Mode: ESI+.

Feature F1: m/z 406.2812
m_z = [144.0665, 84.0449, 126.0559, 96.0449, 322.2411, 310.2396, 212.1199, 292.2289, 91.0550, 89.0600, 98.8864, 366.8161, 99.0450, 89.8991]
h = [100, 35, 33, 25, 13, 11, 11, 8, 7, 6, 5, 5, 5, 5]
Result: Ion formula probably C20H40NO7+. Another ion of the same compound would help confirm this. Retention 8.8 min.

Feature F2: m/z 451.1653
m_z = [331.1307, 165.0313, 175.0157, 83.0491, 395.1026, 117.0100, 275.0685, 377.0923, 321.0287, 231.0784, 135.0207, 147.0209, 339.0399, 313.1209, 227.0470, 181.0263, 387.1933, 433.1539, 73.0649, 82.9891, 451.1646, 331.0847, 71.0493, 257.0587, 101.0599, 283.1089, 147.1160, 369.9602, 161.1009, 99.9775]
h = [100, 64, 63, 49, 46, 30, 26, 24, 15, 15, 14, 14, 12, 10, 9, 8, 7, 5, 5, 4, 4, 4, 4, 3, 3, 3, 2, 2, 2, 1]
annotation = ["", "C5H10O4P+", "C6H8O4P+", "C5H7O+", "C15H25O8P2+", "", "", "C15H23O7P2+", "C11H15O7P2+", "C10H16O4P+", "C4H8O3P+", "C5H8O3P+", "C11H17O8P2+", "C15H22O5P+", "C10H12O4P+", "C5H10O5P+", "", "C19H31O7P2+", "C4H9O+", "H4O3P+", "C19H33O8P2+ (precursor)", "", "", "", "", "", "", "", "", ""]
Result: Ion formula probably C19H33O8P2+. Retention 8.1 min.

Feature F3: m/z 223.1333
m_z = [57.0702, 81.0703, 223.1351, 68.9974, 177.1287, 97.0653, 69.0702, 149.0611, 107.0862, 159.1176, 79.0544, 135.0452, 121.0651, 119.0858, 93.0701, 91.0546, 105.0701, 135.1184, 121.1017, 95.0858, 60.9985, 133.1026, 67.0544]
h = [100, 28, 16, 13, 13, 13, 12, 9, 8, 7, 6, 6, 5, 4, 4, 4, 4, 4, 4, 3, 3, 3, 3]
annotation = ["C4H9+", "C6H9+", "C13H19O3+ (precursor)", "C3HO2+", "", "C6H9O+", "C5H9+", "", "C8H11+", "C12H15+", "C6H7+", "", "C8H9O+", "C9H11+", "C7H9+", "C7H7+", "C8H9+", "", "", "", "", "", ""]
Result: Ion C13H19O3+, likely [M+H]+ of C13H18O3; structure open. Retention 7.9 min.

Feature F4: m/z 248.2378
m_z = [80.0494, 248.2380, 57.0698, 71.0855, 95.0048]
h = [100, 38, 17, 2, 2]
annotation = ["C5H6N+", "C17H30N+ (precursor)", "C4H9+", "", ""]
Result: Likely 1-dodecylpyridin-1-ium, CCCCCCCCCCCC[n+]1ccccc1 or a close isomer (C17H30N, [M]+). Class: Pyridines and derivatives. Retention 8.9 min.
Candidates for C17H30N [M]+, with the chance of each: 1-dodecylpyridin-1-ium, CCCCCCCCCCCC[n+]1ccccc1: 74%; none of these: 26%

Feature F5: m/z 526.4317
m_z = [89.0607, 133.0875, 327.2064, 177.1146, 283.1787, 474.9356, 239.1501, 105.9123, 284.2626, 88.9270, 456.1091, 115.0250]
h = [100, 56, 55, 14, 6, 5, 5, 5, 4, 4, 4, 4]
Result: Composition C27H60NO8+; not identified further. This scan alone may not settle the call. Retention 8.8 min.

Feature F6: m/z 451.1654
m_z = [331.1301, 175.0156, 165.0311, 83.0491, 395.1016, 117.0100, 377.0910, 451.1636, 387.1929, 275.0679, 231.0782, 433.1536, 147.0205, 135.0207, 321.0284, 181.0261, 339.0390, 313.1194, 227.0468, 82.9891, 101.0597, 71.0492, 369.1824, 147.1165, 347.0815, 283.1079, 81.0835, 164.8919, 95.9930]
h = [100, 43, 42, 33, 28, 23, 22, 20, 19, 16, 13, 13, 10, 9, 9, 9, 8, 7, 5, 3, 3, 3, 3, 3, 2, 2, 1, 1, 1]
annotation = ["", "C6H8O4P+", "C5H10O4P+", "C5H7O+", "C15H25O8P2+", "", "C15H23O7P2+", "C19H33O8P2+ (precursor)", "", "", "C10H16O4P+", "C19H31O7P2+", "C5H8O3P+", "C4H8O3P+", "C11H15O7P2+", "C5H10O5P+", "C11H17O8P2+", "C15H22O5P+", "C10H12O4P+", "", "", "", "", "", "", "", "", "", ""]
Result: Ion formula probably C19H33O8P2+. Retention 8.5 min.

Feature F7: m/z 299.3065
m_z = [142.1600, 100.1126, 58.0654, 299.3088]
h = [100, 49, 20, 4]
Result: Composition C18H39N2O+; not identified further. Retention 8.2 min.

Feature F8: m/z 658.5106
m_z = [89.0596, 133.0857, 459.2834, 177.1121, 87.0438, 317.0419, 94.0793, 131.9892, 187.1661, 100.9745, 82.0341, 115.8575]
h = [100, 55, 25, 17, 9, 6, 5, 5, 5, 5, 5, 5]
annotation = ["C4H9O2+", "C6H13O3+", "", "C8H17O4+", "C4H7O2+", "", "", "", "", "", "", ""]
Result: Ion C33H72NO11+, likely [M+NH4]+ of C33H68O11; structure open. Class: Organooxygen compounds. Retention 8.9 min.
Candidates for C33H68O11 [M+NH4]+, with the chance of each: C13-Alcohol-10-ethoxylate, CCCCCCCCCCCCCOCCOCCOCCOCCOCCOCCOCCOCCOCCOCCO: 23%; CCCCCCCCCCCC(C)OCCOCCOCCOCCOCCOCCOCCOCCOCCOCCO: 20%; CC(C)CCCCCCCCCCOCCOCCOCCOCCOCCOCCOCCOCCOCCOCCO: 5%; none of these: 52%

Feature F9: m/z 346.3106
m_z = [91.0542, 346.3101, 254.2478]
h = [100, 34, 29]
annotation = ["C7H7+", "C23H40NO+ (precursor)", "C16H32NO+"]
Result: Ion C23H40NO+, likely [M]+ of C23H40NO; structure open. Class: Benzene and substituted derivatives. Retention 8.4 min.
Candidates for C23H40NO [M]+, with the chance of each: CC(=O)CCCCCCCCCCCC[N+](C)(C)Cc1ccccc1: 6%; CCCCCCCCCCCC(=O)CC[N+](C)(C)Cc1ccccc1 (in silico): 4%; CCCCCCCCC(=O)CCCCC[N+](C)(C)Cc1ccccc1 (in silico): 3%; none of these: 87%

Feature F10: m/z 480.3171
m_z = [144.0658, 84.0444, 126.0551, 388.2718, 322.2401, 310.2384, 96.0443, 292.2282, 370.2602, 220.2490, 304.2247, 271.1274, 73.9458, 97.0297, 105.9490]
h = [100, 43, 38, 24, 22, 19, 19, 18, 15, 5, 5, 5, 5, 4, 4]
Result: Low-mass fragments fit 144.0658 C6H10NO3+, 126.0551 C6H8NO2+, 96.0443 C5H6NO+, 84.0444 C4H6NO+. Often a marker: 84.0444 (glutamate or glutamine fragment); isomers are possible. No confident formula. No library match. Retention 8.4 min.

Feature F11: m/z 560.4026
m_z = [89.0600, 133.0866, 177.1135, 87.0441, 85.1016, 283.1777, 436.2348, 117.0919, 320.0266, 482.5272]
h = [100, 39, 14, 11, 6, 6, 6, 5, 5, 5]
annotation = ["C4H9O2+", "C6H13O3+", "", "C4H7O2+", "C6H13+", "", "", "C6H13O2+", "", ""]
Result: Tentatively CCCCCCOCCOCCOCCOCCOCCOCCOCCOCCOCCOCCO (C26H54O11, [M+NH4]+). Class: Organooxygen compounds. Retention 8.3 min.
Candidates for C26H54O11 [M+NH4]+, with the chance of each: CCCCCCOCCOCCOCCOCCOCCOCCOCCOCCOCCOCCO: 50%; CCC(C)CCOCCOCCOCCOCCOCCOCCOCCOCCOCCOCCO (in silico): 3%; none of these: 47%

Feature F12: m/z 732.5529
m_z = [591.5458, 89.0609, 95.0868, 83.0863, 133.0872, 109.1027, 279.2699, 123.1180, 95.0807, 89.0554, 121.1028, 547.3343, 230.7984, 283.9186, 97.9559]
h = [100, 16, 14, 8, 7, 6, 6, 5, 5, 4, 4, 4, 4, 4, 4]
annotation = ["C35H76O4P+", "", "", "C6H11+", "", "", "", "", "", "", "", "", "", "", ""]
Result: Ion formula probably C40H79NO8P+. This scan alone may not settle the call. Retention 8.7 min.

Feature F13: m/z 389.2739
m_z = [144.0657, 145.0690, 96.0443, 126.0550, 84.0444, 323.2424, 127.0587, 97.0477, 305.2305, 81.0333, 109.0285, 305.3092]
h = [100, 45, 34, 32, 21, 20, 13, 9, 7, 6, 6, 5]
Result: Ion formula probably C20H38NO6+. What was isolated is the M+1 isotope of that ion. Retention 8.8 min.

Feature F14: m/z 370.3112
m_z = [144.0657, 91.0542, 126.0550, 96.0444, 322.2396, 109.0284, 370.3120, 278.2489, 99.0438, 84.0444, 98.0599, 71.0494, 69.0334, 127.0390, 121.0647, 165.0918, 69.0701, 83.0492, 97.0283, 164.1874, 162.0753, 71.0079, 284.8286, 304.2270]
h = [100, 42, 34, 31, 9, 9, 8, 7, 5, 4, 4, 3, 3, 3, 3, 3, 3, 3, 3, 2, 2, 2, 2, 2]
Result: Ion formula probably C25H40NO+. Another ion of the same compound would help confirm this. Much of the strong signal is not assigned to this ion. Retention 8.2 min.

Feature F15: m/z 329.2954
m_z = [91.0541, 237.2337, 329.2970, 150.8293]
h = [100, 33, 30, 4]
annotation = ["C7H7+", "", "C22H37N2+ (precursor)", ""]
Result: Ion C22H37N2+, likely [M+H]+ of C22H36N2; structure open. Class: Benzene and substituted derivatives. Retention 8.1 min.
Candidates for C22H36N2 [M+H]+, with the chance of each: 1-benzyl-3-heptyl-2-pentyl-2H-imidazole, CCCCCCCN1C=CN(Cc2ccccc2)C1CCCCC: 11%; 1-benzyl-4-methyl-2-undecyl-4,5-dihydroimidazole, CCCCCCCCCCCC1=NC(C)CN1Cc1ccccc1: 6%; 1-benzyl-2-butyl-3-octyl-2H-imidazole, CCCCCCCCN1C=CN(Cc2ccccc2)C1CCCC: 6%; 1-benzyl-2,3-dihexyl-2H-imidazole, CCCCCCC1N(CCCCCC)C=CN1Cc1ccccc1: 6%; 1-benzyl-2-heptyl-3-pentyl-2H-imidazole, CCCCCCCC1N(CCCCC)C=CN1Cc1ccccc1: 5%; none of these: 66%

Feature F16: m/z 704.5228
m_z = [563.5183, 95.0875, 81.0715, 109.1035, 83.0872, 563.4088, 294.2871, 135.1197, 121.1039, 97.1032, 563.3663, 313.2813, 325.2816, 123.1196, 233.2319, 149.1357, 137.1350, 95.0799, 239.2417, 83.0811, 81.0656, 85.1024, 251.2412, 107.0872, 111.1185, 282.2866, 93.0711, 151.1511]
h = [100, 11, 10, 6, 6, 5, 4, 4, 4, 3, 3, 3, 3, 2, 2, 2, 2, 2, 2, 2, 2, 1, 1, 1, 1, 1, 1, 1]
annotation = ["", "", "", "", "", "C30H60O7P+", "", "", "", "", "", "", "", "", "", "", "", "", "", "", "", "", "", "", "", "", "", ""]
Result: Ion C38H75NO8P+, likely [M+H]+ of C38H74NO8P; structure open. Class: Glycerophospholipids. Retention 8.3 min.
Candidates for C38H74NO8P [M+H]+, with the chance of each: CCCCCCCCCCCCCCCC(=O)OCC(COP(=O)(O)OCCN)OC(=O)CCCCCCCC1CC1CCCCCC: 11%; CCCCCCCCCCCCCCCC(=O)OC(COC(=O)CCCCCCCC1CC1CCCCCC)COP(=O)(O)OCCN: 5%; none of these: 84%

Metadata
Sample origin: Escherichia coli
MS platform: Orbitrap ID-X
Preparation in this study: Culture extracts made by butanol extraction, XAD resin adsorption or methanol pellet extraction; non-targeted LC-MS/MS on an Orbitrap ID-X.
Extract: methanol pellet extraction
Method: Orbitrap ID-X LC-MS/MS
Medium: M9
Study: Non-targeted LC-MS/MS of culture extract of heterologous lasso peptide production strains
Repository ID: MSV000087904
